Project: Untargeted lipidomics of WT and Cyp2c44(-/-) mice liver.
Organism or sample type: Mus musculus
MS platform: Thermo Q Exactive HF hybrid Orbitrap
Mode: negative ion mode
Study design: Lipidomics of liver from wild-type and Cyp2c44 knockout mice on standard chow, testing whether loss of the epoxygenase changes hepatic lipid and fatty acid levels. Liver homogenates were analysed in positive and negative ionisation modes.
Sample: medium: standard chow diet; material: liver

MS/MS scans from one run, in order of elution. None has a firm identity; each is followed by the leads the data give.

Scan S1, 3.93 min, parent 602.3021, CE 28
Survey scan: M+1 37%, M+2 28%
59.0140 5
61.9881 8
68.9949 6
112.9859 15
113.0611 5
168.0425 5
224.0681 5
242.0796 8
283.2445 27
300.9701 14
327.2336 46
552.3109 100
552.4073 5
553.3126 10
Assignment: Tentative composition C30H50ClNO7P-.

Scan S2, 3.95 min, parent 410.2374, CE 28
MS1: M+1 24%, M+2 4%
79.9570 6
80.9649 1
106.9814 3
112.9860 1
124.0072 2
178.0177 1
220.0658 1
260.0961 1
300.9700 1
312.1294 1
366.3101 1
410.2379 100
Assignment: Tentatively the lipid FA 20:4 amide of taurine (C22H37NO4S, [M-H]-). Confidence 0.50.
Assigned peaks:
  410.2379 = precursor
  260.0961 = C11H18NO4S-
  220.0658 = C8H14NO4S-
  178.0177 = C5H8NO4S-
  124.0072 = C2H6NO3S-
  106.9814 = C2H3O3S-
  80.9649 = HO3S-

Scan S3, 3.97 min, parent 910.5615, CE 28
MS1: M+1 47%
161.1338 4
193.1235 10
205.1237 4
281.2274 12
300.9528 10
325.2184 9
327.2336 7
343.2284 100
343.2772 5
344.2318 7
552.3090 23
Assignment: Tentatively the lipid PE 46:11 (C51H80NO8P, [M+HCOO]-). Confidence 0.59.
Assigned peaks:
  552.3090 = C29H47NO7P-
  343.2284 = C22H31O3-
  327.2336 = C22H31O2-
  325.2184 = C22H29O2-
  281.2274 = C21H29-
  205.1237 = C13H17O2-
  193.1235 = C12H17O2-
  161.1338 = C12H17-

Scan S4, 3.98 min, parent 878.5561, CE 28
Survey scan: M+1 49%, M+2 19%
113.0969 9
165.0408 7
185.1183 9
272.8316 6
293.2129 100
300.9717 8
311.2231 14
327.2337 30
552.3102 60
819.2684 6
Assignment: Tentative composition C48H81NO11P-. Confidence 0.51.
Assigned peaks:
  552.3102 = C29H47NO7P-
  327.2337 = C22H31O2-
  311.2231 = C18H31O4-
  293.2129 = C18H29O3-
  185.1183 = C10H17O3-
  165.0408 = C5H9O6-
  113.0969 = C7H13O-

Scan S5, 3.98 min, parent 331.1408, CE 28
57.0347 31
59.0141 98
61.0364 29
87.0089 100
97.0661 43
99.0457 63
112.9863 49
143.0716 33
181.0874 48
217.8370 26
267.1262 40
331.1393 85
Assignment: Tentative composition C15H23O8-. This scan alone may not settle the call. Confidence 0.72. The spectrum may be mixed.
Assigned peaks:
  331.1393 = precursor
  181.0874 = C10H13O3-
  143.0716 = C7H11O3-
  99.0457 = C5H7O2-
  97.0661 = C6H9O-
  87.0089 = C3H3O3-
  59.0141 = C2H3O2-
  57.0347 = C3H5O-

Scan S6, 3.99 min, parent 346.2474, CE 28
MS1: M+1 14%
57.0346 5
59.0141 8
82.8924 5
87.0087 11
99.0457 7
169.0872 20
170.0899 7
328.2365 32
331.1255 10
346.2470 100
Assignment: Precursor loses H2O to 328.2365. Fragments with one fitting formula: 99.0457 C5H7O2-, 87.0087 C3H3O3-, 59.0141 C2H3O2-, 57.0346 C3H5O-.

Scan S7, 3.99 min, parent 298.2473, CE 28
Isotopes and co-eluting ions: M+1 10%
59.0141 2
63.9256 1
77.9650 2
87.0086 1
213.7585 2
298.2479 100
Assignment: The ion is C18H33O3-. The selected precursor is its M+1 isotope peak.

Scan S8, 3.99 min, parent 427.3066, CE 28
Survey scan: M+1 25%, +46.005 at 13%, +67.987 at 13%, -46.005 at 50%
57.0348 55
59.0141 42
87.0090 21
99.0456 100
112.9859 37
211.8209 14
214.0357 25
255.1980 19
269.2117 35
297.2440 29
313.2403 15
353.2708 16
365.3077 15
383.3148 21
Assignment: Candidate ion formulas, none certain: C24H43O6- (58% of fragment height). If C24H43O6-: fragments: 365.3077 C23H41O3-, 353.2708 C21H37O4-, 297.2440 C18H33O3-, 269.2117 C16H29O3-, 255.1980 C15H27O3-, 99.0456 C5H7O2-, 87.0090 C3H3O3-, 59.0141 C2H3O2-, 57.0348 C3H5O-.

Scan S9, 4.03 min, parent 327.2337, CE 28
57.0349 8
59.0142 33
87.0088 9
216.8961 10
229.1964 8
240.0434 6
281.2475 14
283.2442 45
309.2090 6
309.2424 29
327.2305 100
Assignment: Precursor loses CO2 to 283.2442. Fragments with one fitting formula: 87.0088 C3H3O3-, 59.0142 C2H3O2-, 57.0349 C3H5O-. The spectrum may be mixed.

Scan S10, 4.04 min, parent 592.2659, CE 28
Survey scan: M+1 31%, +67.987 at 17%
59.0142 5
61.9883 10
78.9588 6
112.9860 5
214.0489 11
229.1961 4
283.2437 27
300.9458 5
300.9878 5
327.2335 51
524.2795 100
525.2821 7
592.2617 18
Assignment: Tentative composition C28H44NNaO9P-. Another ion of the same compound would help confirm this. Confidence 0.76.
Assigned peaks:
  592.2617 = precursor
  524.2795 = C27H43NO7P-
  327.2335 = C22H31O2-
  283.2437 = C21H31-
  229.1961 = C17H25-
  112.9860 = C2H2NaO4-
  78.9588 = O3P-
  59.0142 = C2H3O2-

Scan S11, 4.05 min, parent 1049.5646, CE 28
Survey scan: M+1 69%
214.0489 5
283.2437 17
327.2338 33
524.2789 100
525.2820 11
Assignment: Tentative composition C54H87N2O14P2-. Much of the strong signal is not assigned to this ion.

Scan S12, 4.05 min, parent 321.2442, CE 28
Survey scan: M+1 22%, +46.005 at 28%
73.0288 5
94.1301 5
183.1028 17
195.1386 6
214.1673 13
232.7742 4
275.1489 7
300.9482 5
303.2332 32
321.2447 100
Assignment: Likely formula C20H34O3 ([M-H]-, ion C20H33O3-). Confidence 0.94.
Assigned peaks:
  321.2447 = precursor
  303.2332 = C20H31O2-
  195.1386 = C12H19O2-
  183.1028 = C10H15O3-
  73.0288 = C3H5O2-

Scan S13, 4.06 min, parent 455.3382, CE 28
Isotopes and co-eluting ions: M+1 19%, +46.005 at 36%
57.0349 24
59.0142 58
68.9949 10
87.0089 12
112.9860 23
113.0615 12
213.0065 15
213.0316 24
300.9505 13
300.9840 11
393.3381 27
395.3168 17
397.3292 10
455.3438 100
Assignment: Precursor loses C2H4O2 to 395.3168. Fragments with one fitting formula: 113.0615 C6H9O2-, 87.0089 C3H3O3-, 59.0142 C2H3O2-, 57.0349 C3H5O-.

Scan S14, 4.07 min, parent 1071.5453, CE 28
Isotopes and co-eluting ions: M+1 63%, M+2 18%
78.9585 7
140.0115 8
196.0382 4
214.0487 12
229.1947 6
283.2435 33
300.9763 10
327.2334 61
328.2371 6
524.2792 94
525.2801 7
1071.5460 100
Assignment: Tentative composition C54H86N2NaO14P2-. Another ion of the same compound would help confirm this. Confidence 0.78.
Assigned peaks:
  1071.5460 = precursor
  78.9585 = O3P-

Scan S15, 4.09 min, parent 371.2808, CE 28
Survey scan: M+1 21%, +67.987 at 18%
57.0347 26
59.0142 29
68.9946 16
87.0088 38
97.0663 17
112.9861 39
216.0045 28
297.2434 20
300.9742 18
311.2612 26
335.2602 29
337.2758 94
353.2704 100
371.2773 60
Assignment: Precursor loses H2O to 353.2704, 2 H2O to 335.2602. Fragments with one fitting formula: 97.0663 C6H9O-, 87.0088 C3H3O3-, 59.0142 C2H3O2-, 57.0347 C3H5O-.

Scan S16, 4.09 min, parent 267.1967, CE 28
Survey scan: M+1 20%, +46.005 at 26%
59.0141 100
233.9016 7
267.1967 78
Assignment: Tentative composition C16H27O3-. This scan alone may not settle the call. Confidence 0.87.
Assigned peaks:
  267.1967 = precursor
  59.0141 = C2H3O2-

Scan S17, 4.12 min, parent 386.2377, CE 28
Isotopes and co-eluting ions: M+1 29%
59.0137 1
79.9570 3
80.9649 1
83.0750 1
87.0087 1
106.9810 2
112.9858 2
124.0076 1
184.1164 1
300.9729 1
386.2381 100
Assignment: Tentatively the lipid FA 18:2 amide of taurine (C20H37NO4S, [M-H]-). Confidence 0.57.
Assigned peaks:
  386.2381 = precursor
  184.1164 = C10H18NS-
  124.0076 = C2H6NO3S-
  106.9810 = C2H3O3S-
  87.0087 = C3H3O3-
  80.9649 = HO3S-
  59.0137 = C2H3O2-

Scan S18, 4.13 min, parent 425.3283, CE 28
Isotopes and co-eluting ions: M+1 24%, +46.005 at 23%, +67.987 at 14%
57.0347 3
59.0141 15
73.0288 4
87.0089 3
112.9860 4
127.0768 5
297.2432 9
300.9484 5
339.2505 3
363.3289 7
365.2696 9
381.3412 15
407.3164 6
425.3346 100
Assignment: Fragments with one fitting formula: 127.0768 C7H11O2-, 87.0089 C3H3O3-, 59.0141 C2H3O2-, 57.0347 C3H5O-.

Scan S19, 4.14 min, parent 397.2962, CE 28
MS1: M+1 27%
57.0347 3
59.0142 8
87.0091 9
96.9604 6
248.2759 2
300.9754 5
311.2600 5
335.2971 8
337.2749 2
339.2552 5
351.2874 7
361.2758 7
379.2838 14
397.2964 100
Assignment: The ion is C23H41O5-. Confidence 0.99.
Assigned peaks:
  397.2964 = precursor
  361.2758 = C23H37O3-
  339.2552 = C20H35O4-
  337.2749 = C21H37O3-
  335.2971 = C22H39O2-
  311.2600 = C19H35O3-
  87.0091 = C3H3O3-
  59.0142 = C2H3O2-
  57.0347 = C3H5O-

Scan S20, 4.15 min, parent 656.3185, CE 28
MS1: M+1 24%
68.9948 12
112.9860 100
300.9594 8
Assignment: Tentative composition C30H52NNaO11P-. Another ion of the same compound would help confirm this. Confidence 0.71.
Assigned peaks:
  112.9860 = C2H2NaO4-

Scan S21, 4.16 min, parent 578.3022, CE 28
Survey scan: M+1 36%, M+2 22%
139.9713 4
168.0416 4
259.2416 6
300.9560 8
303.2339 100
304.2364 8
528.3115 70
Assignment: Likely formula C28H50NO7P ([M+Cl]-, ion C28H50ClNO7P-). Class: Glycerophospholipids. Confidence 0.78.
Assigned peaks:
  303.2339 = C20H31O2-

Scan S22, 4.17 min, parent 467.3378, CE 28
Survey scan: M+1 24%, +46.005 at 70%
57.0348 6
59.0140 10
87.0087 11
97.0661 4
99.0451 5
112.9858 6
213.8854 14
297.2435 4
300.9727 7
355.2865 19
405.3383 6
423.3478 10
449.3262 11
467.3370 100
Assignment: Tentative composition C27H47O6-. Confidence 0.77.
Assigned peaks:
  467.3370 = precursor
  449.3262 = C27H45O5-
  423.3478 = C26H47O4-
  405.3383 = C26H45O3-
  355.2865 = C21H39O4-
  297.2435 = C18H33O3-
  99.0451 = C5H7O2-
  97.0661 = C6H9O-
  87.0087 = C3H3O3-
  59.0140 = C2H3O2-
  57.0348 = C3H5O-

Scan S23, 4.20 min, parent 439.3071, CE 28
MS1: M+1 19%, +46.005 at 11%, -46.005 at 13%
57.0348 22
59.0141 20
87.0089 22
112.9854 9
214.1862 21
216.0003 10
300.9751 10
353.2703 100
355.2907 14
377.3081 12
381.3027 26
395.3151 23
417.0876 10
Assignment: Candidate ion formulas, none certain: C25H43O6- (56% of fragment height). If C25H43O6-: peaks explained: 381.3027 C23H41O4-, 377.3081 C24H41O3-, 353.2703 C21H37O4-, 87.0089 C3H3O3-, 59.0141 C2H3O2-, 57.0348 C3H5O-.

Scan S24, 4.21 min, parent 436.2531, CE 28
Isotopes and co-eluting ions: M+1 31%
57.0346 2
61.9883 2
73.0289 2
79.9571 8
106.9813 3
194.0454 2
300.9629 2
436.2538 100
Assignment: Tentative composition C24H38NO4S-. This scan alone may not settle the call. Confidence 0.77.
Assigned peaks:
  436.2538 = precursor
  194.0454 = C9H8NO4-
  106.9813 = C2H3O3S-
  73.0289 = C3H5O2-
  57.0346 = C3H5O-

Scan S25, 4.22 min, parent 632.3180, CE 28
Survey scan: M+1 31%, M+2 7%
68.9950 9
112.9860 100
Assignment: Tentative composition C28H52NNaO11P-. Another ion of the same compound would help confirm this. Confidence 0.50.
Assigned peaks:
  112.9860 = C2H2NaO4-
  68.9950 = CH2NaO2-

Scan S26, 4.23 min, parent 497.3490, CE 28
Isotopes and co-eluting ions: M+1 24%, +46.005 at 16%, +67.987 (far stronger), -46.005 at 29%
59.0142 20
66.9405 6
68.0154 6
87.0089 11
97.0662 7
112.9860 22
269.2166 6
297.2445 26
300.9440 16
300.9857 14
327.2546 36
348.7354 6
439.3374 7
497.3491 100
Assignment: Fragments with one fitting formula: 97.0662 C6H9O-, 87.0089 C3H3O3-, 59.0142 C2H3O2-.

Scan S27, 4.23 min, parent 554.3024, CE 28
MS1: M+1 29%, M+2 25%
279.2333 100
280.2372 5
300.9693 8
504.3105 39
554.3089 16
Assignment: Tentatively the lipid LPC 18:2 (C26H50NO7P, [M+Cl]-). Confidence 0.70.
Assigned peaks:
  554.3089 = precursor
  279.2333 = C18H31O2-

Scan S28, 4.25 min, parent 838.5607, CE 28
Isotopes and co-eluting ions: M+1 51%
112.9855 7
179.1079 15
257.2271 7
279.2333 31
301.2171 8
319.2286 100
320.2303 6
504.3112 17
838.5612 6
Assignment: Tentatively the lipid PC 38:5;O2 (C46H82NO10P, [M-H]-). Confidence 0.69.
Assigned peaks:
  838.5612 = precursor
  504.3112 = C25H47NO7P-
  319.2286 = C20H31O3-
  301.2171 = C20H29O2-
  279.2333 = C18H31O2-
  257.2271 = C19H29-
  179.1079 = C11H15O2-

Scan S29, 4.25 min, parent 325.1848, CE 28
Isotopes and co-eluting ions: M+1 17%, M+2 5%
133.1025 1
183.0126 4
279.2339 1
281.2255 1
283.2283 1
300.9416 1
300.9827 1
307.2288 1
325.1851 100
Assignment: Tentative composition C18H29O3S-.
